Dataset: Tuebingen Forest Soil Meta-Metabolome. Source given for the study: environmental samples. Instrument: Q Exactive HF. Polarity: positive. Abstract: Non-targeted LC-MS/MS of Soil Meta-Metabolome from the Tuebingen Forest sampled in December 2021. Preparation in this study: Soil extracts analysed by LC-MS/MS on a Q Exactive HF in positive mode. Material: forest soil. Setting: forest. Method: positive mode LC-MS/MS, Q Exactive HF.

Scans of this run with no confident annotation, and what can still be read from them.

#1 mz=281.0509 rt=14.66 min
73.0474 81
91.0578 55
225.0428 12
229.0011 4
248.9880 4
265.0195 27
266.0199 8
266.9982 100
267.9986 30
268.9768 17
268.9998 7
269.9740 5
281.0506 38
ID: Likely siloxane background ion.

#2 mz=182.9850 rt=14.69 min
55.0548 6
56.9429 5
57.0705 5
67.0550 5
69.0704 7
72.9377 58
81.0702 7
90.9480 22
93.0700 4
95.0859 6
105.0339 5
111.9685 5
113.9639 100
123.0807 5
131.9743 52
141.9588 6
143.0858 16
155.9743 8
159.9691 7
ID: Likely inorganic or metal-containing ion. This scan alone may not settle the call.

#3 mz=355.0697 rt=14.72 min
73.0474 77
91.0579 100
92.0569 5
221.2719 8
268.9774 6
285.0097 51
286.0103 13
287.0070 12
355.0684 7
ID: Likely siloxane background ion.

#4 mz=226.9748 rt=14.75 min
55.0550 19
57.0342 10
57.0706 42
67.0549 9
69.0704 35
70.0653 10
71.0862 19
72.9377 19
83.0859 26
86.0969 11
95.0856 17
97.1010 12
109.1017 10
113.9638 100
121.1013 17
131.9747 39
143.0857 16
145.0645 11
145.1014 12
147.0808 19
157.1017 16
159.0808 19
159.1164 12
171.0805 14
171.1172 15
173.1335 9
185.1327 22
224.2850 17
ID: Not annotated.

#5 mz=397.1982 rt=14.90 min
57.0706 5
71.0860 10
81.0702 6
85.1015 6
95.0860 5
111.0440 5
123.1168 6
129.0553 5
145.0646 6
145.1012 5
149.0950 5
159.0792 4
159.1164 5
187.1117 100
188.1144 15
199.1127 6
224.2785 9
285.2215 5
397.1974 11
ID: Best ion formula, uncertain: C22H30NaO5+. This ion alone may not settle the call.
Annotated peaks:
m/z 57.0706 C4H9+
m/z 71.0860 C5H11+
m/z 81.0702 C6H9+
m/z 85.1015 C6H13+
m/z 95.0860 C7H11+
m/z 111.0440 C6H7O2+
m/z 129.0553 C6H9O3+
m/z 145.0646 C10H9O+
m/z 159.0792 C9H12NaO+
m/z 187.1117 C13H15O+
m/z 199.1127 C14H15O+
m/z 285.2215 C20H29O+
m/z 397.1974 precursor

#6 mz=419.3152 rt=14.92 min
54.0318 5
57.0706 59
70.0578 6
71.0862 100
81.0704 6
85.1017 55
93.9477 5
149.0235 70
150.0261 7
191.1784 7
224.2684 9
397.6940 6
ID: Likely formula C26H42O4 ([M+H]+, ion C26H43O4+). Likely class: Benzene and substituted derivatives.
Chance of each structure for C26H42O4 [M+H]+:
Diisononyl phthalate, CC(C)CCCCCCOC(=O)c1ccccc1C(=O)OCCCCCCC(C)C: 0.30
Bis(3,5,5-trimethylhexyl) phthalate, CC(CCOC(=O)c1ccccc1C(=O)OCCC(C)CC(C)(C)C)CC(C)(C)C: 0.05
bis(2,4-dimethylheptyl) benzene-1,2-dicarboxylate, CCCC(C)CC(C)COC(=O)c1ccccc1C(=O)OCC(C)CC(C)CCC: 0.03
something else: 0.62
Annotated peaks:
m/z 57.0706 C4H9+
m/z 71.0862 C5H11+
m/z 81.0704 C6H9+
m/z 85.1017 C6H13+
m/z 149.0235 C8H5O3+

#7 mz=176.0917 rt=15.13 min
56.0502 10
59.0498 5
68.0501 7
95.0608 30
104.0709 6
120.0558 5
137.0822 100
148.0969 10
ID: Best ion formula, uncertain: C7H14NO4+. The call may need more than this one scan.

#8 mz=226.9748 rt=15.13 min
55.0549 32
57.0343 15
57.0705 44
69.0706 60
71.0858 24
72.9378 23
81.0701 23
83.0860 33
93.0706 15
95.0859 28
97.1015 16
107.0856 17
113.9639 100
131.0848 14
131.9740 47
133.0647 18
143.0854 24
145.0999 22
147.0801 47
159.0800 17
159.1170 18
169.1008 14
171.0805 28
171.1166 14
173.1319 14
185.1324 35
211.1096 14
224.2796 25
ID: Unknown.

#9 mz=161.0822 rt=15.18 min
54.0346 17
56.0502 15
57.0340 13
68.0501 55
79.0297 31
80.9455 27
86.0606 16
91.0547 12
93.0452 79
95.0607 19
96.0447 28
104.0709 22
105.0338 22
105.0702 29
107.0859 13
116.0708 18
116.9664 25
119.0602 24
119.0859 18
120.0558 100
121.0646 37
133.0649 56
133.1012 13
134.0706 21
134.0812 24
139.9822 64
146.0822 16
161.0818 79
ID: The ion is C8H9N4+.

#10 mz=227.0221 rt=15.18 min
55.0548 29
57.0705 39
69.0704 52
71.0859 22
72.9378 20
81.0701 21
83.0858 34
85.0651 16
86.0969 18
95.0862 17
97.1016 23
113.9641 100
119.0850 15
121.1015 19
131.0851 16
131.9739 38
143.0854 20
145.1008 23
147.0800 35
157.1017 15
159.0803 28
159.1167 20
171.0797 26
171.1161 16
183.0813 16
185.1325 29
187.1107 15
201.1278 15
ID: By mass alone: 85.0651 C5H9O+, 71.0859 C5H11+, 69.0704 C5H9+.

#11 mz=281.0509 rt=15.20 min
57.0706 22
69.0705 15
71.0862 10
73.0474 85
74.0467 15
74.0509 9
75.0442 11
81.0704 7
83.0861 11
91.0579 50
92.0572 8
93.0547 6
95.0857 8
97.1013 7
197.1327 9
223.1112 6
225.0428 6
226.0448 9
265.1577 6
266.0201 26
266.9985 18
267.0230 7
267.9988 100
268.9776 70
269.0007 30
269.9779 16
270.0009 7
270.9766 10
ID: Likely magnesium adduct ion: MgC8H16NO6Cl+.

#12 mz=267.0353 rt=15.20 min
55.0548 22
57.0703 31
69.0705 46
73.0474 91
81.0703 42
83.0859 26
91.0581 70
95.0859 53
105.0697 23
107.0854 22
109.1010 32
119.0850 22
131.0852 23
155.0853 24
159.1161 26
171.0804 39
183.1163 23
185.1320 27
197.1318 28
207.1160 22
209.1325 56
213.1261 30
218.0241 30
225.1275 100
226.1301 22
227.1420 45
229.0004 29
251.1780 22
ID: By mass alone: 57.0703 C4H9+.

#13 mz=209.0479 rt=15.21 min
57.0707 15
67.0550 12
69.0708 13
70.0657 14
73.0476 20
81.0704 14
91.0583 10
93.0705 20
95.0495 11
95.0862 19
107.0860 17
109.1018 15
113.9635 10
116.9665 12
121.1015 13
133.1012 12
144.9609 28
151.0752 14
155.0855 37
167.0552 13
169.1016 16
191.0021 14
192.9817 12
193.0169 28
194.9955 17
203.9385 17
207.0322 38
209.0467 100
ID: By mass alone: 95.0495 C6H7O+, 81.0704 C6H9+, 70.0657 C4H8N+. Often a marker: 70.0657 (proline immonium); isomers are possible.

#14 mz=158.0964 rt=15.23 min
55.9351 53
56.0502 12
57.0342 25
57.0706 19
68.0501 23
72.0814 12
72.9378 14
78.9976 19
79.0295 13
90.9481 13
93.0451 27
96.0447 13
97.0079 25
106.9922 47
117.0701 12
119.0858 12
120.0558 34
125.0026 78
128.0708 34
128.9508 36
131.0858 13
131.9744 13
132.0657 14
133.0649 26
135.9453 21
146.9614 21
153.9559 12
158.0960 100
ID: By mass alone: 117.0701 C9H9+.

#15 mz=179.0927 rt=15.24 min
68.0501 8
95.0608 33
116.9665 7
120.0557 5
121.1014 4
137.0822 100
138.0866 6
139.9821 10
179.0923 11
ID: Likely formula C8H10N4O ([M+H]+, ion C8H11N4O+).
Annotated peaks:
m/z 68.0501 C4H6N+
m/z 95.0608 C5H7N2+ (C3H4N2O lost)
m/z 120.0557 C6H6N3+ (C2H5NO lost)
m/z 137.0822 C6H9N4+ (C2H2O lost)
m/z 179.0923 precursor

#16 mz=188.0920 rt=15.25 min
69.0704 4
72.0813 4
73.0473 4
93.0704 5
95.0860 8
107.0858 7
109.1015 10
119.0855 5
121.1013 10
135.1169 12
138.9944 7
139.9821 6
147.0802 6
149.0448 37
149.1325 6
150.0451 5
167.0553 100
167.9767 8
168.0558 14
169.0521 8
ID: Likely siloxane background ion.

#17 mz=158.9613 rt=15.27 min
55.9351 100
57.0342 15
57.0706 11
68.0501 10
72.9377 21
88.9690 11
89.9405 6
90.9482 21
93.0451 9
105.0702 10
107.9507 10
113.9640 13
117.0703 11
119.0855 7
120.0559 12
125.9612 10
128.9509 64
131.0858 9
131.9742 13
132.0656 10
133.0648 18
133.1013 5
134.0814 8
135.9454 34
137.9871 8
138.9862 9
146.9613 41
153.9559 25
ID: Likely inorganic or metal-containing ion.

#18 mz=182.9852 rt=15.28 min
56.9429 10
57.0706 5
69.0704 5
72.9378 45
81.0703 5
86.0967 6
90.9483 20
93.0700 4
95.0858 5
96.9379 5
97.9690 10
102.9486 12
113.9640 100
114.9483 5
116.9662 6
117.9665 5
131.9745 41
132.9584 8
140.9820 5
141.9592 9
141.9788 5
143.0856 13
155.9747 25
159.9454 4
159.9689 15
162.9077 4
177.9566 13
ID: Likely inorganic or metal-containing ion.

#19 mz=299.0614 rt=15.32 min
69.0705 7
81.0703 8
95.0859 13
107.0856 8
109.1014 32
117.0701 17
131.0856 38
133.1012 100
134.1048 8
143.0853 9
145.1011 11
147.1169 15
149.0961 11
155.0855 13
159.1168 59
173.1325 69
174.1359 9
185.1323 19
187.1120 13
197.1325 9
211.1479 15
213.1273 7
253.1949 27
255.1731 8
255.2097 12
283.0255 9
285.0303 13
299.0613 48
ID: By mass alone: 95.0859 C7H11+, 81.0703 C6H9+.
